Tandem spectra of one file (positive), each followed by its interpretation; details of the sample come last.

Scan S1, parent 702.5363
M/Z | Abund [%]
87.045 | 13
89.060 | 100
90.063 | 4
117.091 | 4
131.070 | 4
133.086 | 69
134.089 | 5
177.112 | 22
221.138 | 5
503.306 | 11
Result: Best ion formula, uncertain: C35H76NO12+. Estimated probability 0.58. RT = 335 s.
Candidates for C35H72O12 [M+NH4]+, with the chance of each: 41% CCCCCCCCCCCCCOCCOCCOCCOCCOCCOCCOCCOCCOCCOCCOCCO; 59% none of these
Peak formulas, by exact mass: 87.045 C4H7O2+; 89.060 C4H9O2+; 117.091 C6H13O2+; 131.070 C6H11O3+; 221.138 C10H21O5+; 503.306 C22H47O12+ (loss of C13H29N)

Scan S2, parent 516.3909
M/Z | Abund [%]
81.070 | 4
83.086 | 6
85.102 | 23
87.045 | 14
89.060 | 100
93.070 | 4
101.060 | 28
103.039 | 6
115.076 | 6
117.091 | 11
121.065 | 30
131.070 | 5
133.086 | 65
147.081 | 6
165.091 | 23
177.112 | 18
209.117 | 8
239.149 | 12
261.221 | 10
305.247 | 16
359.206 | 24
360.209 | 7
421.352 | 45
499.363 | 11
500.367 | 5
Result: Tentatively CCCCCCCCCCc1ccc(OCCOCCOCCOCCOCCOCCO)cc1 or a related isomer (C28H50O7, [M+NH4]+). Estimated probability 0.52. RT = 336 s.
Candidates for C28H50O7 [M+NH4]+, with the chance of each: 30% CCCCCCCCCCc1ccc(OCCOCCOCCOCCOCCOCCO)cc1; 3% CCCCCCCC(C)(C)c1ccc(OCCOCCOCCOCCOCCOCCO)cc1 (in silico); 67% none of these
Peak formulas, by exact mass: 81.070 C6H9+; 83.086 C6H11+; 85.102 C6H13+; 87.045 C4H7O2+; 93.070 C7H9+; 101.060 C5H9O2+; 103.039 C4H7O3+; 115.076 C6H11O2+; 117.091 C6H13O2+; 121.065 C8H9O+; 131.070 C6H11O3+; 147.081 C10H11O+; 165.091 C10H13O2+; 209.117 C12H17O3+; 239.149 C10H23O6+; 261.221 C18H29O+; 359.206 C18H31O7+ (loss of C10H23N); 421.352 C23H49O6+ (loss of C5H5NO); 499.363 C28H51O7+ (loss of NH3)

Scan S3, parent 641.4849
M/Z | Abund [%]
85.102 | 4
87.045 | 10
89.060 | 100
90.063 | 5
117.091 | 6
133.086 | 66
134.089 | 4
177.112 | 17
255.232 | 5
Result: Tentatively C13-Alcohol-10-ethoxylate, CCCCCCCCCCCCCOCCOCCOCCOCCOCCOCCOCCOCCOCCOCCO or a related isomer (C33H68O11, [M+H]+). Class: Organooxygen compounds. Estimated probability 0.51. RT = 336 s.
Candidates for C33H68O11 [M+H]+, with the chance of each: 34% C13-Alcohol-10-ethoxylate, CCCCCCCCCCCCCOCCOCCOCCOCCOCCOCCOCCOCCOCCOCCO; 3% CC(C)CCCCCCCCCCOCCOCCOCCOCCOCCOCCOCCOCCOCCOCCO; 63% none of these
Peak formulas, by exact mass: 85.102 C6H13+; 87.045 C4H7O2+; 89.060 C4H9O2+; 117.091 C6H13O2+; 255.232 C16H31O2+

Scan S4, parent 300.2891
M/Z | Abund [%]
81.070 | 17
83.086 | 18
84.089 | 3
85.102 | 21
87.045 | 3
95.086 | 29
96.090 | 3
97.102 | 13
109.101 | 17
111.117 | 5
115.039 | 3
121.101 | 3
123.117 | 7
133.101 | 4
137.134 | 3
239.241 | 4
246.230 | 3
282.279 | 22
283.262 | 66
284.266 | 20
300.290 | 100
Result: The ion is C18H38NO2+. Estimated probability 1.00. RT = 336 s.
Peak formulas, by exact mass: 81.070 C6H9+; 83.086 C6H11+; 85.102 C6H13+; 87.045 C4H7O2+; 95.086 C7H11+; 97.102 C7H13+; 109.101 C8H13+ (loss of C10H25NO2); 111.117 C8H15+ (loss of C10H23NO2); 121.101 C9H13+ (loss of C9H25NO2); 123.117 C9H15+ (loss of C9H23NO2); 282.279 C18H36NO+ (loss of H2O); 300.290 precursor

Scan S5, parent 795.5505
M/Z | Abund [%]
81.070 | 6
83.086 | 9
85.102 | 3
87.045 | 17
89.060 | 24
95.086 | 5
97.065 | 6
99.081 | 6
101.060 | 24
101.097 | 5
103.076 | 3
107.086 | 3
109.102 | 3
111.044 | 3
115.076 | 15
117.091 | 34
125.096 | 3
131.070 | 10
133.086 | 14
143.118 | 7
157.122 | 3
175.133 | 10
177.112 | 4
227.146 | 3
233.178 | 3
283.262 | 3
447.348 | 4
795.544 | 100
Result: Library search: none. No confident formula. Low-mass fragments fit 109.102 C8H13+, 107.086 C8H11+, 103.076 C5H11O2+, 101.097 C6H13O+, 101.060 C5H9O2+, 99.081 C6H11O+, 97.065 C6H9O+, 95.086 C7H11+, 89.060 C4H9O2+, 87.045 C4H7O2+, 85.102 C6H13+, 83.086 C6H11+, 81.070 C6H9+. RT = 337 s

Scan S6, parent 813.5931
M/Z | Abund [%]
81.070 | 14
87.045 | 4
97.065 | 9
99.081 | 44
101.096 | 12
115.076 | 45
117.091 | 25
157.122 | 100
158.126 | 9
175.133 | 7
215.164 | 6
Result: Best ion formula, uncertain: C42H85O14+. This scan alone may not settle the call. Estimated probability 0.76. RT = 337 s.
Peak formulas, by exact mass: 81.070 C6H9+; 87.045 C4H7O2+; 97.065 C6H9O+; 99.081 C6H11O+; 101.096 C6H13O+; 115.076 C6H11O2+; 117.091 C6H13O2+; 157.122 C9H17O2+; 175.133 C9H19O3+; 215.164 C12H23O3+

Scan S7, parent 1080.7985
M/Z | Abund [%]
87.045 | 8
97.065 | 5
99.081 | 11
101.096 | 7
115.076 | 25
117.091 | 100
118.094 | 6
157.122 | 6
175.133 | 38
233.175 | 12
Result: [M+NH4]+ of C54H110O19; best candidate, uncertain: CC(O)COC(C)COC(C)COC(C)COC(C)COC(C)COC(C)COC(C)COC(C)COC(C)COC(C)COC(C)COC(C)COC(C)COC(C)COC(C)COC(C)COC(C)CO. Estimated probability 0.64. RT = 337 s.
Candidates for C54H110O19 [M+NH4]+, with the chance of each: 64% CC(O)COC(C)COC(C)COC(C)COC(C)COC(C)COC(C)COC(C)COC(C)COC(C)COC(C)COC(C)COC(C)COC(C)COC(C)COC(C)COC(C)COC(C)CO; 36% none of these
Peak formulas, by exact mass: 87.045 C4H7O2+; 97.065 C6H9O+; 99.081 C6H11O+; 101.096 C6H13O+; 115.076 C6H11O2+; 117.091 C6H13O2+; 157.122 C9H17O2+; 175.133 C9H19O3+; 233.175 C12H25O4+

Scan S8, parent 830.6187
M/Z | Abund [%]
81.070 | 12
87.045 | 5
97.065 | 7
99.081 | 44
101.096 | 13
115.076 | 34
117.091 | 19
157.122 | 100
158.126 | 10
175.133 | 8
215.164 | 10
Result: Best ion formula, uncertain: C42H88NO14+. Estimated probability 0.63. RT = 338 s.
Candidates for C42H84O14 [M+NH4]+, with the chance of each: 15% C=CCOCC(C)OCC(C)OCC(C)OCC(C)OCC(C)OCC(C)OCC(C)OCC(C)OCC(C)OCC(C)OCC(C)OCC(C)OCC(C)O (in silico); 85% none of these
Peak formulas, by exact mass: 81.070 C6H9+; 87.045 C4H7O2+; 97.065 C6H9O+; 99.081 C6H11O+; 101.096 C6H13O+; 115.076 C6H11O2+; 117.091 C6H13O2+; 157.122 C9H17O2+; 175.133 C9H19O3+; 215.164 C12H23O3+

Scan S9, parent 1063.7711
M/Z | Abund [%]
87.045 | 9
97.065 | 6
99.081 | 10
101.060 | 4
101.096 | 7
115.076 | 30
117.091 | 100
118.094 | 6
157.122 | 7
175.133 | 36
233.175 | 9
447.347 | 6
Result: [M+H]+ of C54H110O19; best candidate, uncertain: CC(O)COC(C)COC(C)COC(C)COC(C)COC(C)COC(C)COC(C)COC(C)COC(C)COC(C)COC(C)COC(C)COC(C)COC(C)COC(C)COC(C)COC(C)CO. Estimated probability 0.52. RT = 338 s.
Candidates for C54H110O19 [M+H]+, with the chance of each: 52% CC(O)COC(C)COC(C)COC(C)COC(C)COC(C)COC(C)COC(C)COC(C)COC(C)COC(C)COC(C)COC(C)COC(C)COC(C)COC(C)COC(C)COC(C)CO; 48% none of these
Peak formulas, by exact mass: 87.045 C4H7O2+; 97.065 C6H9O+; 99.081 C6H11O+; 101.060 C5H9O2+; 101.096 C6H13O+; 115.076 C6H11O2+; 117.091 C6H13O2+; 157.122 C9H17O2+; 175.133 C9H19O3+; 233.175 C12H25O4+; 447.347 C28H47O4+

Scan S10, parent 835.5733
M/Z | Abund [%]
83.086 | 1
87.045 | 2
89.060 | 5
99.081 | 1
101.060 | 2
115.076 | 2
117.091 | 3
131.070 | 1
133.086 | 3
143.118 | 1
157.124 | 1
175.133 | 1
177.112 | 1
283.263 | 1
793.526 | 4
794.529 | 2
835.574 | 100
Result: Best ion formula, uncertain: C42H84NaO14+. This ion alone may not settle the call. Estimated probability 0.71. RT = 338 s.
Peak formulas, by exact mass: 83.086 C6H11+; 87.045 C4H7O2+; 89.060 C4H9O2+; 99.081 C6H11O+; 101.060 C5H9O2+; 115.076 C6H11O2+; 117.091 C6H13O2+; 131.070 C6H11O3+; 175.133 C9H19O3+; 283.263 C18H35O2+; 793.526 C39H78NaO14+ (loss of C3H6); 835.574 precursor

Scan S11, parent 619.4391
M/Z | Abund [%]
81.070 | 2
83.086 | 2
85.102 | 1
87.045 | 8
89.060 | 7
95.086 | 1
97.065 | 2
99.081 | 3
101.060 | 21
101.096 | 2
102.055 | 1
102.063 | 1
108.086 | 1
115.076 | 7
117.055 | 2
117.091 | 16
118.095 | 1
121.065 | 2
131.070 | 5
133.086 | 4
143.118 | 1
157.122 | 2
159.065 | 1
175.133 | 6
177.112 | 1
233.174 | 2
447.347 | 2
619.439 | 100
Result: Best ion formula, uncertain: C31H64NaO10+. This ion alone may not settle the call. Estimated probability 0.63. RT = 340 s.
Peak formulas, by exact mass: 81.070 C6H9+; 83.086 C6H11+; 85.102 C6H13+; 87.045 C4H7O2+; 89.060 C4H9O2+; 95.086 C7H11+; 97.065 C6H9O+; 99.081 C6H11O+; 101.060 C5H9O2+; 101.096 C6H13O+; 115.076 C6H11O2+; 117.055 C5H9O3+; 117.091 C6H13O2+; 121.065 C8H9O+; 131.070 C6H11O3+; 157.122 C9H17O2+; 159.065 C7H11O4+; 175.133 C9H19O3+; 233.174 C12H25O4+; 447.347 C28H47O4+ (loss of C3H17NaO6); 619.439 precursor

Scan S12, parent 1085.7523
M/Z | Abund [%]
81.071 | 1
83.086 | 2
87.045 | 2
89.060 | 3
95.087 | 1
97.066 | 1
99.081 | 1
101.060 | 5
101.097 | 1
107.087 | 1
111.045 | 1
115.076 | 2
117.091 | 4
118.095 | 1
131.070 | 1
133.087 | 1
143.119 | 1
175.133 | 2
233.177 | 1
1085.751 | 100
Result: Best ion formula, uncertain: C54H110NaO19+. Estimated probability 0.54. RT = 340 s.
Candidates for C54H110O19 [M+Na]+, with the chance of each: 23% CC(O)COC(C)COC(C)COC(C)COC(C)COC(C)COC(C)COC(C)COC(C)COC(C)COC(C)COC(C)COC(C)COC(C)COC(C)COC(C)COC(C)COC(C)CO; 77% none of these
Peak formulas, by exact mass: 83.086 C6H11+; 87.045 C4H7O2+; 89.060 C4H9O2+; 97.066 C6H9O+; 99.081 C6H11O+; 101.060 C5H9O2+; 101.097 C6H13O+; 107.087 C8H11+; 115.076 C6H11O2+; 117.091 C6H13O2+; 131.070 C6H11O3+; 175.133 C9H19O3+; 1085.751 precursor

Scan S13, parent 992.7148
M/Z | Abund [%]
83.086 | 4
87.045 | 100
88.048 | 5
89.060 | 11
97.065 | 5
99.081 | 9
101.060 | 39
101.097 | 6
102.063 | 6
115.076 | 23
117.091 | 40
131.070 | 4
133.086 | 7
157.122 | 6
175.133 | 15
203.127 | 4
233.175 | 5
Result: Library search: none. No confident formula. Low-mass fragments fit 101.097 C6H13O+, 101.060 C5H9O2+, 99.081 C6H11O+, 97.065 C6H9O+, 89.060 C4H9O2+, 87.045 C4H7O2+. RT = 341 s

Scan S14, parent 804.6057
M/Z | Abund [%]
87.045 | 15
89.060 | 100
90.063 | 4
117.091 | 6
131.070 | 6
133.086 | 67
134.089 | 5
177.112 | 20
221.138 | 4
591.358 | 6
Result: Best ion formula, uncertain: C40H86NO14+. Estimated probability 0.50. RT = 341 s.
Candidates for C40H82O14 [M+NH4]+, with the chance of each: 42% CCCCCCCCCCCCCCOCCOCCOCCOCCOCCOCCOCCOCCOCCOCCOCCOCCOCCO; 58% none of these
Peak formulas, by exact mass: 87.045 C4H7O2+; 89.060 C4H9O2+; 117.091 C6H13O2+; 131.070 C6H11O3+; 221.138 C10H21O5+; 591.358 C26H55O14+

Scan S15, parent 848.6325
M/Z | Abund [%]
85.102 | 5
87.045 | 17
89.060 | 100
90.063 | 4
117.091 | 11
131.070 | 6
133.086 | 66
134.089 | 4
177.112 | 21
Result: C42H90NO15+; most likely C42H86O15 as [M+NH4]+. No structure assigned. Class: Organooxygen compounds. Estimated probability 0.78. RT = 341 s.
Candidates for C42H86O15 [M+NH4]+, with the chance of each: 47% CCCCCCCCCCCCCCOCCOCCOCCOCCOCCOCCOCCOCCOCCOCCOCCOCCOCCOCCO; 53% none of these
Peak formulas, by exact mass: 85.102 C6H13+; 87.045 C4H7O2+; 89.060 C4H9O2+; 117.091 C6H13O2+; 131.070 C6H11O3+

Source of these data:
Listed for the study as a whole: Homo sapiens, environmental samples
MS platform: Orbitrap (Q-Exactive)
Preparation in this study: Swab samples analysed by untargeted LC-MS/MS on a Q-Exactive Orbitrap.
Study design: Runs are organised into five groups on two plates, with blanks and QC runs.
Sample metadata: material: swab
MassIVE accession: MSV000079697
